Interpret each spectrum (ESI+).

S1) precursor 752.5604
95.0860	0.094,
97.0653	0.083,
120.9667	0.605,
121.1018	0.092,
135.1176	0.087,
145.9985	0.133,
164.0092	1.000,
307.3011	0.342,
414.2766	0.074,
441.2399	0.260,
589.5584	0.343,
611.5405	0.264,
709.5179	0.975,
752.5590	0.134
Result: Ion C41H80NNaO7P+, likely [M+Na]+ of C41H80NO7P; structure open. Class: Glycerophospholipids. A better scan would help confirm this. Retention time: 23.2 min.
Annotated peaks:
95.0860 = C7H11+
97.0653 = C6H9O+
121.1018 = C9H13+
135.1176 = C10H15+
145.9985 = C2H6NNaO3P+
164.0092 = C2H8NNaO4P+
307.3011 = C21H39O+
414.2766 = C20H42NNaO4P+
441.2399 = C21H39NaO6P+
589.5584 = C39H73O3+
611.5405 = C39H72NaO3+
709.5179 = C39H75NaO7P+ (C2H5N lost)
752.5590 = C41H80NNaO7P+ (precursor)

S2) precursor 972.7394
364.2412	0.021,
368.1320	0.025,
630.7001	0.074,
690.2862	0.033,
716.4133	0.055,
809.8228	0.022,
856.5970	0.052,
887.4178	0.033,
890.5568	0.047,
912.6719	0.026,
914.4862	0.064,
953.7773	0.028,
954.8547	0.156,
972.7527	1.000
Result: Ion formula probably C54H102NO13+. A better scan would help confirm this. Retention time: 23.2 min.

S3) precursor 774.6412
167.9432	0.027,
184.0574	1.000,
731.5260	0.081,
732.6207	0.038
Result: Ion formula probably C44H89NO7P+. A better scan would help confirm this. Retention time: 23.3 min.

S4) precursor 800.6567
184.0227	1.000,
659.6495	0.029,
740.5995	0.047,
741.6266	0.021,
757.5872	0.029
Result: Ion formula probably C46H91NO7P+. A better scan would help confirm this. Retention time: 23.3 min.

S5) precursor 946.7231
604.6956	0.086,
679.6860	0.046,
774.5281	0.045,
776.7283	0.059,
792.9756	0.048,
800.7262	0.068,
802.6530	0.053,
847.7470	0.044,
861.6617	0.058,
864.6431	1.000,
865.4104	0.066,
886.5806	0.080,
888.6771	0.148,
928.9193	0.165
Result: Tentatively the lipid Hex2Cer 40:1;O2 (C52H99NO13, [M+H]+). A better scan would help confirm this. Retention time: 23.3 min.
Annotated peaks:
864.6431 = C46H90NO13+ (C6H10 lost)

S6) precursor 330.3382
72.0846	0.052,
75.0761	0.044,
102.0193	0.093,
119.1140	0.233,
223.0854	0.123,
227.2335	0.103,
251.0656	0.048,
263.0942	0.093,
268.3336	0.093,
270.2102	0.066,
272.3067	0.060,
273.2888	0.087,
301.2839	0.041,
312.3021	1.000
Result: Ion formula probably C20H44NO2+. Retention time: 23.4 min.

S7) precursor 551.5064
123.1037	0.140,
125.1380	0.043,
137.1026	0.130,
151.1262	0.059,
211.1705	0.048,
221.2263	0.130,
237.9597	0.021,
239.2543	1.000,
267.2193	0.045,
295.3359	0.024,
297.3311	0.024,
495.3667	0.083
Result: Ion formula C35H67O4+; adduct and structure open. A better scan would help confirm this. Some main peaks are unassigned, so the spectrum may be mixed. Retention time: 23.4 min.

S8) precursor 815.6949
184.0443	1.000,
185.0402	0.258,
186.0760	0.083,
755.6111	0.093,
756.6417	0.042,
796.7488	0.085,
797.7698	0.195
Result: Tentatively the lipid SM 42:2;O2 (C47H93N2O6P, [M+H]+). The selected precursor is its M+2 isotope peak. Retention time: 23.4 min.

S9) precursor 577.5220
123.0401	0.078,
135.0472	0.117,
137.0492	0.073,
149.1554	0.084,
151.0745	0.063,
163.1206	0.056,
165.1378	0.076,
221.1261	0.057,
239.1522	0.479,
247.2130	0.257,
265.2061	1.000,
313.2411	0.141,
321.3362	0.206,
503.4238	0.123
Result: Ion formula probably C37H69O4+. A better scan would help confirm this. Some main peaks are unassigned, so the spectrum may be mixed. Retention time: 23.4 min.

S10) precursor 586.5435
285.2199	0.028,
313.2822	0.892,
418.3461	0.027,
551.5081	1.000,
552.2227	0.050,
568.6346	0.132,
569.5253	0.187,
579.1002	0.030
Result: Ion formula C35H72NO5+; adduct and structure open. A better scan would help confirm this. Retention time: 23.4 min.

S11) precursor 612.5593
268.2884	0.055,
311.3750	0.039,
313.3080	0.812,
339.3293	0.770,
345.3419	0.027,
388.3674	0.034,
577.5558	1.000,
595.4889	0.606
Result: Ion formula probably C37H74NO5+. Some main peaks are unassigned, so the spectrum may be mixed. Retention time: 23.4 min.

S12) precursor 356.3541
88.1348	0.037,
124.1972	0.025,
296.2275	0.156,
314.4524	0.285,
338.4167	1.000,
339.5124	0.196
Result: Ion formula C22H46NO2+; adduct and structure open. A better scan would help confirm this. Some main peaks are unassigned, so the spectrum may be mixed. Retention time: 23.5 min.

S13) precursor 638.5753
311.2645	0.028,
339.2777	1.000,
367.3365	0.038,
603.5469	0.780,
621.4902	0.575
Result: Ion formula probably C39H76NO5+. Retention time: 23.5 min.

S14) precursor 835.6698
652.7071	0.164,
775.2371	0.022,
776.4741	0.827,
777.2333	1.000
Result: Ion formula C47H93N2NaO6P+; adduct and structure open. A better scan would help confirm this. Some main peaks are unassigned, so the spectrum may be mixed. Retention time: 23.6 min.

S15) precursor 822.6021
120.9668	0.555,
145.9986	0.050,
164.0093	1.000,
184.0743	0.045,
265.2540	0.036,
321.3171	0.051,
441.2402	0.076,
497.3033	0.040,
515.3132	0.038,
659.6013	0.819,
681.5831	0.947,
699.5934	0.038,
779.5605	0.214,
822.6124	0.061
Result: Ion C45H86NNaO8P+, likely [M+Na]+ of C45H86NO8P; structure open. Class: Glycerophospholipids. Retention time: 23.6 min.
Annotated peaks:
145.9986 = C2H6NNaO3P+
164.0093 = C2H8NNaO4P+
321.3171 = C22H41O+
441.2402 = C21H39NaO6P+
659.6013 = C43H79O4+
779.5605 = C43H81NaO8P+ (C2H5N lost)
822.6124 = C45H86NNaO8P+ (precursor)

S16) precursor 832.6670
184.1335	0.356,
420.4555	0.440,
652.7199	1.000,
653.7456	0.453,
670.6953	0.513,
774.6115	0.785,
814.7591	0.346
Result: Ion formula probably C48H91NNaO8+. This ion alone may not settle the call. Retention time: 23.6 min.

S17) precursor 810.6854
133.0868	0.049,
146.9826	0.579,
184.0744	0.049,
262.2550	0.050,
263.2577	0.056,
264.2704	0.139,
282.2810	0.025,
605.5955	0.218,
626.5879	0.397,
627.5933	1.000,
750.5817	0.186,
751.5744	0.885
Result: Ion formula probably C48H92NO8+. Retention time: 23.6 min.

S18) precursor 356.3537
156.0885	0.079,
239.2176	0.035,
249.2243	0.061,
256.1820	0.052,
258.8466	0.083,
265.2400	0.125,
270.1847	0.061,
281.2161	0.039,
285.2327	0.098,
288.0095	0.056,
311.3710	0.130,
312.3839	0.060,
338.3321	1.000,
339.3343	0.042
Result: Ion formula probably C22H46NO2+. Some main peaks are unassigned, so the spectrum may be mixed. Retention time: 23.7 min.

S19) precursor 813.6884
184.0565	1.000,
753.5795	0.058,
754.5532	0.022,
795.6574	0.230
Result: Ion formula probably C47H94N2O6P+. A better scan would help confirm this. Some main peaks are unassigned, so the spectrum may be mixed. Retention time: 23.7 min.

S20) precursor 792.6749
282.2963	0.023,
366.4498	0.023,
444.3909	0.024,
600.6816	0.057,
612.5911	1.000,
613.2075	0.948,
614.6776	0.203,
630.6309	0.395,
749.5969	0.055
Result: Ion formula C48H90NO7+; adduct and structure open. A better scan would help confirm this. Retention time: 23.7 min.

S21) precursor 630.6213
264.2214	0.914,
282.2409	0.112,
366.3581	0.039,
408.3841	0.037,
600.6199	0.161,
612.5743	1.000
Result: Ion formula C42H80NO2+; adduct and structure open. A better scan would help confirm this. Some main peaks are unassigned, so the spectrum may be mixed. Retention time: 23.7 min.

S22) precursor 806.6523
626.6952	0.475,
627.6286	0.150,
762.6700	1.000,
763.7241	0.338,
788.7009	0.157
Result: Ion formula C46H89NNaO8+; adduct and structure open. This ion alone may not settle the call. Retention time: 23.7 min.

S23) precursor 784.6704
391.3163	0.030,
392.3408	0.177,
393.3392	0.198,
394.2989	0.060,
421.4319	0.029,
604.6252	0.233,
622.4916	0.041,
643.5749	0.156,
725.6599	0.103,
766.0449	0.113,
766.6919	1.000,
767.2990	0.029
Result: Ion formula probably C46H90NO8+. A better scan would help confirm this. Some main peaks are unassigned, so the spectrum may be mixed. Retention time: 23.7 min.

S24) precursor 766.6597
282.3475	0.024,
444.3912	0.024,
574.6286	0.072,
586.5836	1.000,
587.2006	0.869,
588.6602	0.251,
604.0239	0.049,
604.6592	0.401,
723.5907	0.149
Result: Ion formula C46H88NO7+; adduct and structure open. A better scan would help confirm this. Retention time: 23.7 min.

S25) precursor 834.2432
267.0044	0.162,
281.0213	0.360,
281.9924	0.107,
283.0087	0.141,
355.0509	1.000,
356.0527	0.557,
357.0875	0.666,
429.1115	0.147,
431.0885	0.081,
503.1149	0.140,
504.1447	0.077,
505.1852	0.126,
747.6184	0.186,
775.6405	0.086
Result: Reads as siloxane background ion. A better scan would help confirm this. Retention time: 23.8 min.

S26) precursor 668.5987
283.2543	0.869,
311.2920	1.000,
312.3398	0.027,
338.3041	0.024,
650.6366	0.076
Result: Ion formula probably C42H79NNaO3+. This ion alone may not settle the call. Retention time: 23.9 min.

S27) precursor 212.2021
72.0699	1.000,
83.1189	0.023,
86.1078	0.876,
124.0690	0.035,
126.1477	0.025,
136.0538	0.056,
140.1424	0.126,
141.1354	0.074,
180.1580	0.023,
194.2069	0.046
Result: Ion formula probably C13H26NO+. A better scan would help confirm this. Retention time: 23.9 min.

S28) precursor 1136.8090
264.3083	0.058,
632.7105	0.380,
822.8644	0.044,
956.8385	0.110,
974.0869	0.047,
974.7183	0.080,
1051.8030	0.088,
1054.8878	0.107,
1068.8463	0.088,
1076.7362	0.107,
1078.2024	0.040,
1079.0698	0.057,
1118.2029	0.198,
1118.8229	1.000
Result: Ion formula probably C60H114NO18+. A better scan would help confirm this. Some main peaks are unassigned, so the spectrum may be mixed. Retention time: 23.9 min.

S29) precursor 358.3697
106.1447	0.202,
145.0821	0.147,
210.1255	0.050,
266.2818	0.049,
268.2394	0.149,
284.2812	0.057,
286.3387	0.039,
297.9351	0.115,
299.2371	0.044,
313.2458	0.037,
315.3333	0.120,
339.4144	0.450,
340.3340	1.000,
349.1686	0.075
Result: Ion formula C22H48NO2+; adduct and structure open. Retention time: 23.9 min.

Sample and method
Organism: Homo sapiens
Instrument: LTQ Orbitrap Velos
Sample metadata: treatment: viral protein NSP2 plasmid; strain: HEK293T; time: 48 h; material: cells
Project: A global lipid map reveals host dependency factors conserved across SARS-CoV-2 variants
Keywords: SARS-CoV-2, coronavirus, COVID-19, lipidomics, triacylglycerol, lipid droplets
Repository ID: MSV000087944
